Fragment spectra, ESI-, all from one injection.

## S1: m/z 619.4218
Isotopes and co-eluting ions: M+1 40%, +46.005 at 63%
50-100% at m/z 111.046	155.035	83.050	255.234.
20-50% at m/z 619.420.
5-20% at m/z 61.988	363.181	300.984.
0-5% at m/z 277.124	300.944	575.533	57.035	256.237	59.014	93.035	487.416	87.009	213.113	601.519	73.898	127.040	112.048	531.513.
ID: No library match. Ranked ion formulas (unconfirmed): C36H59O8- 0.89; C30H60N4O7P- 0.08. Small ions: 155.035 C7H7O4-, 111.046 C6H7O2-, 83.050 C5H7O-. Observed at 7.2 min. Energy setting: 28.

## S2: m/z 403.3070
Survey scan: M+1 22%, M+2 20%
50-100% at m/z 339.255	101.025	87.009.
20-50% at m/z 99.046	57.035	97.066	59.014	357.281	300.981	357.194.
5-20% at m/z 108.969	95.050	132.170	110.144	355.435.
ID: Assigned ions: 339.255 C20H35O4-, 101.025 C4H5O3-, 87.009 C3H3O3-. Ion formula probably C22H43O6-. Observed at 7.1 min. Energy setting: 28.

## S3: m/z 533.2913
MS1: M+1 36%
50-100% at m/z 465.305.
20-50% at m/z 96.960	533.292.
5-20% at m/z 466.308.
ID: [M-H+HCOONa]- of C27H46O4S; a weak lead is cholesterol sulfate, CC(C)CCCC(C)C1CCC2C3CC=C4CC(OS(=O)(=O)O)CCC4(C)C3CCC12C or something close to it. Likely class: Steroids and steroid derivatives. Another ion of the same compound would help confirm this. Observed at 7.1 min. Energy setting: 28.

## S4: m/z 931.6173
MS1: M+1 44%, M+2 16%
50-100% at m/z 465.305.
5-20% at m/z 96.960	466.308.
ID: Ion formula probably C54H91O8S2-. Observed at 7.1 min. Energy setting: 28.

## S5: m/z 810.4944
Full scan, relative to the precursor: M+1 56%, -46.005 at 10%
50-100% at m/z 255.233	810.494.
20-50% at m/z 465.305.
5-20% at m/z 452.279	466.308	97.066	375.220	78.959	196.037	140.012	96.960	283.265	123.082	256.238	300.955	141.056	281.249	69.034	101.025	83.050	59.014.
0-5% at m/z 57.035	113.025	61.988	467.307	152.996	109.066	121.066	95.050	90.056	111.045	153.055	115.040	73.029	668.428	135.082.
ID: Fragment formulas: 452.279 C21H43NO7P-, 255.233 C16H31O2-, 97.066 C6H9O-. Ion formula probably C43H73NO11P-. Observed at 7.2 min. Energy setting: 28.

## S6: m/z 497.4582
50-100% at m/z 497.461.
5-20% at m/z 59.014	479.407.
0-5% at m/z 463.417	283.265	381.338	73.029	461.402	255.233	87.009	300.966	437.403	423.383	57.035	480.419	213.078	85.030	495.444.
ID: Ion C31H61O4-, likely [M-H]- of C31H62O4; structure open. The spectrum may be mixed. Observed at 7.1 min. Energy setting: 28.

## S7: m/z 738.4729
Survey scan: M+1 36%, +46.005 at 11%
50-100% at m/z 738.482	255.233.
20-50% at m/z 303.197	61.988.
5-20% at m/z 465.304	300.955	241.197	59.014	140.012	57.035	196.038	256.238	78.959	452.278	201.165	285.185	71.049	283.267	466.303	96.961.
0-5% at m/z 99.045	594.392	87.009	585.764	147.118	121.103	163.841.
ID: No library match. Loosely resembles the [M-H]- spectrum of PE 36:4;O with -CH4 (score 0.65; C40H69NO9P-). No formula scored well. Small ions: 59.014 C2H3O2-, 57.035 C3H5O-. Observed at 7.2 min. Energy setting: 28.

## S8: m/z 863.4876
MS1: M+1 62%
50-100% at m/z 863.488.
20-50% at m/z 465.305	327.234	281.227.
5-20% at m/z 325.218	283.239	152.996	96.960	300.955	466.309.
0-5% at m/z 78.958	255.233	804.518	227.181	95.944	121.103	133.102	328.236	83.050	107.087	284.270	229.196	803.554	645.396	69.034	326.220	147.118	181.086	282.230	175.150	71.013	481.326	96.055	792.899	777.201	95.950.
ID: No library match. No formula scored well. Small ions: 133.102 C10H13-, 121.103 C9H13-, 107.087 C8H11-, 83.050 C5H7O-. Observed at 7.2 min. Energy setting: 28.

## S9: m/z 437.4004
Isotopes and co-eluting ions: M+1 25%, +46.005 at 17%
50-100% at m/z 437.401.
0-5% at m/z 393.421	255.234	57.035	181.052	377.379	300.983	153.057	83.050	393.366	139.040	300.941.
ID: Composition C28H53O3-; not identified further. Observed at 7.1 min. Energy setting: 28.

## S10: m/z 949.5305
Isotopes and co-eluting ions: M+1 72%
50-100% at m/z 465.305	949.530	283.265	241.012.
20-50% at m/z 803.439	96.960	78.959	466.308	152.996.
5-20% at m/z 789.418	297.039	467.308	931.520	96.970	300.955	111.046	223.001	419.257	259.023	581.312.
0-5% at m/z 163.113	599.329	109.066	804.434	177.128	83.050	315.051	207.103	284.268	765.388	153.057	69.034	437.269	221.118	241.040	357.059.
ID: Ion formula probably C47H82O17P-. Observed at 7.2 min. Energy setting: 28.

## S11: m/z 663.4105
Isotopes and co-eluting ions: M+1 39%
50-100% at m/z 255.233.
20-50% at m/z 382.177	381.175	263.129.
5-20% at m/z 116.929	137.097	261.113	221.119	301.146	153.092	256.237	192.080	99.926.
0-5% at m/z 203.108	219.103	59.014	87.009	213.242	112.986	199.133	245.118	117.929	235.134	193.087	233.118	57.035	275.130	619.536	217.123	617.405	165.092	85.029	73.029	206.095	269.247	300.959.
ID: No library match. Ranked ion formulas (unconfirmed): C31H60N4O9P- 0.18. Small ions: 137.097 C9H13O-. Observed at 7.1 min. Energy setting: 28.

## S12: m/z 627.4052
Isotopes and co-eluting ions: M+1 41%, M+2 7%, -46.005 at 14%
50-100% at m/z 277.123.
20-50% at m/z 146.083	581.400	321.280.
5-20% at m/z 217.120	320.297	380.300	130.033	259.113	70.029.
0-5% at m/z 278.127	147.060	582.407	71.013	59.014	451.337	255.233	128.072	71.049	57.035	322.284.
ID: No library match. Ranked ion formulas (unconfirmed): C33H59N2O7S- 0.82. Precursor loses CH2O2 to 581.400. Small ions: 146.083 C6H12NO3-. Observed at 7.1 min. Energy setting: 28.

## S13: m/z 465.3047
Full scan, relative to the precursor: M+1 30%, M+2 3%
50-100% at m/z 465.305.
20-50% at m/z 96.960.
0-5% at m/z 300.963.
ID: [M-H]- of C27H46O4S; a weak lead is cholesterol sulfate, CC(C)CCCC(C)C1CCC2C3CC=C4CC(OS(=O)(=O)O)CCC4(C)C3CCC12C or something close to it. Likely class: Steroids and steroid derivatives. Observed at 7.2 min. Energy setting: 28.
Possible structures for C27H46O4S [M-H]- (probability): cholesterol sulfate, CC(C)CCCC(C)C1CCC2C3CC=C4CC(OS(=O)(=O)O)CCC4(C)C3CCC12C 41%; CC(CCC(C)(C)C)C1CCC2C3CC=C4CC(OS(=O)(=O)O)CCC4(C)C3CCC12C 10%; CC(C)CCCC(C)C1CC2C3CC=C4CC(OS(=O)(=O)O)CCC4(C)C3CCC2(C)C1 8%; CC(C)CCCC(C)C1CCC2C3CC=C4CCCC(OS(=O)(=O)O)C4(C)C3CCC12C 7%; CCCCCCCCC1CCC2C3CC=C4CC(OS(=O)(=O)O)CCC4(C)C3CCC12C 4%; other 30%

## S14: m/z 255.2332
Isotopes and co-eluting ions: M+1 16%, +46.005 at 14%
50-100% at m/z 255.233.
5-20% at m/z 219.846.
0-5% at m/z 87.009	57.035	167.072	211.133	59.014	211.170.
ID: Ion formula probably C16H31O2-. Possibly formed in the source. Observed at 7.2 min. Energy setting: 28.

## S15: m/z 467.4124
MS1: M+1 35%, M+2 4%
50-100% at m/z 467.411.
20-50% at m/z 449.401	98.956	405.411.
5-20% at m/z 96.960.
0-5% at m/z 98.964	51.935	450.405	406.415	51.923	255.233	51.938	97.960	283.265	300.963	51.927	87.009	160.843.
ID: Assigned ions: 449.401 C29H53O3-, 405.411 C28H53O-. Ion C29H55O4-, likely [M-H]- of C29H56O4; structure open. Observed at 7.2 min. Energy setting: 28.

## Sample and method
Sample origin: Mus musculus
MS platform: Thermo Q Exactive HF hybrid Orbitrap
Study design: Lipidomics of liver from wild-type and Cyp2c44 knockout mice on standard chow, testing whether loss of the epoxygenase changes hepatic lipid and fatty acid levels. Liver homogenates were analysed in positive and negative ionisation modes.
Material: liver
Medium: standard chow diet
Dataset: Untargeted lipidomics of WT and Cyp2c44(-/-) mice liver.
